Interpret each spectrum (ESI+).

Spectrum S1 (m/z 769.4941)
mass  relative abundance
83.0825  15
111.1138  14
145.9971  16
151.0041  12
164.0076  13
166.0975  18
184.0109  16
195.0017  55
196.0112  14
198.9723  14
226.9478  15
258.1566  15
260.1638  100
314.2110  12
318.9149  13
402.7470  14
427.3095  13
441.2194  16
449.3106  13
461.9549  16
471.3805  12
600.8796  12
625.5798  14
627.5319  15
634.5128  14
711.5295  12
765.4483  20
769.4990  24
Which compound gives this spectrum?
Best ion formula, uncertain: C40H75NaO10P+. RT 686 s.
Peak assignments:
- 769.4990: C40H75NaO10P+ precursor
- 627.5319: C39H72NaO4+
- 195.0017: C3H9NaO6P+

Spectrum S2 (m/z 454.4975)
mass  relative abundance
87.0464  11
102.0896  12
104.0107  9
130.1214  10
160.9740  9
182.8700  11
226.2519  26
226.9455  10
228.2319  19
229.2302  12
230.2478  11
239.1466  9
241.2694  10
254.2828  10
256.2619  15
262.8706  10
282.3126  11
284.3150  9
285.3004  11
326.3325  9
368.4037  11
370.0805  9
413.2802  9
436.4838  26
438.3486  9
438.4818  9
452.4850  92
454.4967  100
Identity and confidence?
Best ion formula, uncertain: C30H64NO+. RT 650 s.

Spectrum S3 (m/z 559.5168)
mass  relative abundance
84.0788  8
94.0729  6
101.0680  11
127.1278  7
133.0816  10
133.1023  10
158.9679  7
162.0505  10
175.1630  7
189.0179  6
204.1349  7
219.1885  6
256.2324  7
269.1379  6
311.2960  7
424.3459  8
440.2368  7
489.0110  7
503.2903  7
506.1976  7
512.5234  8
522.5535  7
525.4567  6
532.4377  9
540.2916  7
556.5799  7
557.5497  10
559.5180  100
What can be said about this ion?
Best ion formula, uncertain: C34H68N2NaO2+. Another ion of the same compound would help confirm this. RT 657 s.

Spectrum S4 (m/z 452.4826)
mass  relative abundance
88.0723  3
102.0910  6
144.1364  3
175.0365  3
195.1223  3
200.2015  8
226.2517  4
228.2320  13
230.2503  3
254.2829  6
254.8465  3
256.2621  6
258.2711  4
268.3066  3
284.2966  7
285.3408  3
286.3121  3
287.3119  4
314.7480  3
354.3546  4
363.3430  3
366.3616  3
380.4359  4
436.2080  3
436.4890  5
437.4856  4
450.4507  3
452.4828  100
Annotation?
Best ion formula, uncertain: C30H62NO+. RT 654 s.

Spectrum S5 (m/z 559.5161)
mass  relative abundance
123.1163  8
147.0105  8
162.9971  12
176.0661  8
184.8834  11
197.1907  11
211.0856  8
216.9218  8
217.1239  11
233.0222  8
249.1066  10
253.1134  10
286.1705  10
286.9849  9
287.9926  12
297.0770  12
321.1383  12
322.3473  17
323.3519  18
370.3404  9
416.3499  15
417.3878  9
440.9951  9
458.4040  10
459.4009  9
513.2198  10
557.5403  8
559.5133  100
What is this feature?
Best ion formula, uncertain: C34H68N2NaO2+. Another ion of the same compound would help confirm this. RT 683 s.

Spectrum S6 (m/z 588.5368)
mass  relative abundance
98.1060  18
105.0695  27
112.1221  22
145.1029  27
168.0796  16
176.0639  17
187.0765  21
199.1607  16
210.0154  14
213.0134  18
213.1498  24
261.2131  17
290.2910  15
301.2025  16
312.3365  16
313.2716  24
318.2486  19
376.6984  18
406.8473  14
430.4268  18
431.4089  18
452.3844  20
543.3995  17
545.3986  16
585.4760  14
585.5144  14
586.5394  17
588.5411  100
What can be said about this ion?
Best ion formula, uncertain: C36H71NNaO3+. Another ion of the same compound would help confirm this. RT 662 s.

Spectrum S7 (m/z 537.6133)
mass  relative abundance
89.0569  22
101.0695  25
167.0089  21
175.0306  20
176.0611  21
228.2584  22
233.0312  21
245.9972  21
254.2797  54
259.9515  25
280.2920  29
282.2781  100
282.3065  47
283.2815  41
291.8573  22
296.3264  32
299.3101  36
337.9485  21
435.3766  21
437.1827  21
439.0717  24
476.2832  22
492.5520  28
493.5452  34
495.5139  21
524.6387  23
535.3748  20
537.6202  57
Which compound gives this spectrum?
Precursor loses C2H7N to 492.5520. Small ions: 101.0695 C4H9N2O+. RT 679 s.

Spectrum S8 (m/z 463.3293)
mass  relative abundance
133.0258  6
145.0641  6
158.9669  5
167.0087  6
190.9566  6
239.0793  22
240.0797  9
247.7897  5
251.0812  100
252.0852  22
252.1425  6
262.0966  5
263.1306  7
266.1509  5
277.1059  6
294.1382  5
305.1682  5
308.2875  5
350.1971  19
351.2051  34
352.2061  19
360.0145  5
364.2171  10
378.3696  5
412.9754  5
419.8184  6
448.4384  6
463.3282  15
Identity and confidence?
Tentatively 1,4-bis(octylamino)anthracene-9,10-dione, CCCCCCCCNc1ccc(NCCCCCCCC)c2c1C(=O)c1ccccc1C2=O or a related isomer (C30H42N2O2, [M+H]+). Likely class: Anthracenes. Estimated probability 0.52. RT 671 s.
Structure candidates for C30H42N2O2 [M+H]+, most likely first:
- 1,4-bis(2-ethylhexylamino)anthracene-9,10-dione, CCCCC(CC)CNc1ccc(NCC(CC)CCCC)c2c1C(=O)c1ccccc1C2=O 0.30
- 1,4-bis(octylamino)anthracene-9,10-dione, CCCCCCCCNc1ccc(NCCCCCCCC)c2c1C(=O)c1ccccc1C2=O 0.15
- none of these 0.55
Peak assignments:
- 463.3282: C30H43N2O2+ precursor
- 351.2051: C22H27N2O2+
- 266.1509: C18H20NO+
- 251.0812: C15H11N2O2+
- 239.0793: C14H11N2O2+
- 145.0641: C10H9O+

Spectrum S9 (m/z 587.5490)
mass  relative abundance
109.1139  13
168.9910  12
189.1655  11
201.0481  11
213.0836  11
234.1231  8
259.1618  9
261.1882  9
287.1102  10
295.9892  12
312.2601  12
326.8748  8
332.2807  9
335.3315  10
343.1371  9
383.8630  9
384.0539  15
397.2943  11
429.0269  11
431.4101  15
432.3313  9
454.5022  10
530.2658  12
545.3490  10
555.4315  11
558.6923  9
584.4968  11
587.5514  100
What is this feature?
Best ion formula, uncertain: C36H72N2NaO2+. Another ion of the same compound would help confirm this. Much of the strong signal is not assigned to this ion. RT 657 s.

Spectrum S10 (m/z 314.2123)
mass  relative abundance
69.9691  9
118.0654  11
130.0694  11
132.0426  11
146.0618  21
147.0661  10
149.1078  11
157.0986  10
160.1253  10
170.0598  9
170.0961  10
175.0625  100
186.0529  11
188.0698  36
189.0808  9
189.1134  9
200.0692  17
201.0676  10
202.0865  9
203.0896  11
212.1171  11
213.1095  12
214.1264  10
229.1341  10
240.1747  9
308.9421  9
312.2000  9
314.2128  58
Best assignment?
Best ion formula, uncertain: C20H28NO2+. Likely class: Quinolines and derivatives. Estimated probability 0.86. RT 643 s.
Structure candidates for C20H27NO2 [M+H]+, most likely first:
- 1-hydroxy-2-[(Z)-undec-4-enyl]quinolin-4-one, CCCCCCC=CCCCc1cc(=O)c2ccccc2n1O 0.13
- none of these 0.87
Peak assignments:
- 314.2128: C20H28NO2+ precursor
- 240.1747: C17H22N+ (loss of C3H6O2)
- 202.0865: C12H12NO2+
- 200.0692: C12H10NO2+
- 188.0698: C11H10NO2+
- 186.0529: C11H8NO2+
- 170.0961: C12H12N+
- 170.0598: C11H8NO+
- 132.0426: C8H6NO+
- 118.0654: C8H8N+

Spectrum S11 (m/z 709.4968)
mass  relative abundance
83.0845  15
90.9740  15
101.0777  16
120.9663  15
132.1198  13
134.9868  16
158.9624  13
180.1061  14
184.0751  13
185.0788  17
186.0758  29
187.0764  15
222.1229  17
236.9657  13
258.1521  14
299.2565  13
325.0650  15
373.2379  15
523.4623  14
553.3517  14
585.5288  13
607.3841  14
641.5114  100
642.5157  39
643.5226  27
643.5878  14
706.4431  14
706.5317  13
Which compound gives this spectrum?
Small ions: 83.0845 C6H11+. RT 648 s.

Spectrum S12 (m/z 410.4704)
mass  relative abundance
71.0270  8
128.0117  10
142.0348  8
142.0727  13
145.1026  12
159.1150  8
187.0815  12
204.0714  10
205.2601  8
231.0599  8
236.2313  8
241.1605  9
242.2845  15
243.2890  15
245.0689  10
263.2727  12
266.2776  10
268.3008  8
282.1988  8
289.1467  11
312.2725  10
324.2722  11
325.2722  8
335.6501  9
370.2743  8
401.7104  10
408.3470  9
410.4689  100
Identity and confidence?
Best ion formula, uncertain: C28H60N+. This scan alone may not settle the call. RT 664 s.

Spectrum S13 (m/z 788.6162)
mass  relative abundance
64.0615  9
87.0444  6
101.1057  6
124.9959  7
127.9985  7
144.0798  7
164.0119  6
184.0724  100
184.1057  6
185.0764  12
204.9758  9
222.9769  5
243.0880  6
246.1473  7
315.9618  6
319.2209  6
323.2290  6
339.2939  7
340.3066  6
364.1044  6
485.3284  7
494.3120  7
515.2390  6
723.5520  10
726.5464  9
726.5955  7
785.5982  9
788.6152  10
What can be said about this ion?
C44H87NO8P+; most likely C44H86NO8P as [M+H]+. No structure assigned. Estimated probability 0.95. RT 653 s.
Peak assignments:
- 788.6152: C44H87NO8P+ precursor
- 726.5464: C41H77NO7P+ (loss of C3H10O)
- 246.1473: C15H20NO2+
- 184.0724: C5H15NO4P+
- 144.0798: C10H10N+
- 127.9985: C4H2NO4+
- 87.0444: C4H7O2+

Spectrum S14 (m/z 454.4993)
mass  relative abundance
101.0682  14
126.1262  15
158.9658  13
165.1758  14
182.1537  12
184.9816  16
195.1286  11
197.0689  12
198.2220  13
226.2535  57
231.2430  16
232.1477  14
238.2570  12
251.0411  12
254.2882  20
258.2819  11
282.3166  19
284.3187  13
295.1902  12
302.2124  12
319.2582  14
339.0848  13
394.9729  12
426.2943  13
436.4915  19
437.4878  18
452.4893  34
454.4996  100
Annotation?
Best ion formula, uncertain: C30H64NO+. This scan alone may not settle the call. Much of the strong signal is not assigned to this ion. RT 676 s.

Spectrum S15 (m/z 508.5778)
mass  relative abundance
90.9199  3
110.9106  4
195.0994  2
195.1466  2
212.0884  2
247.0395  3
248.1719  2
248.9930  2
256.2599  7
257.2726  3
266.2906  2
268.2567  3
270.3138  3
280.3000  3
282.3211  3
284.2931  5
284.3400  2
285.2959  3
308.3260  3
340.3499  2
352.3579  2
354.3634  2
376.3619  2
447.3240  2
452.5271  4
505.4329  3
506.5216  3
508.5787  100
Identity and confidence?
Best ion formula, uncertain: C35H74N+. This scan alone may not settle the call. RT 660 s.

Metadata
Species named by the depositors: Homo sapiens
MS platform: maXis
Preparation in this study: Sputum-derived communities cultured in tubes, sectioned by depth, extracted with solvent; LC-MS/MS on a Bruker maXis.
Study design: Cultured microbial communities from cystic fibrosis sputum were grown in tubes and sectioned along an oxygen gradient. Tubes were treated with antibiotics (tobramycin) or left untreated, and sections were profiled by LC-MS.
Treatment: untreated
Material: sputum culture section
Study: 3D WinCF Tubes
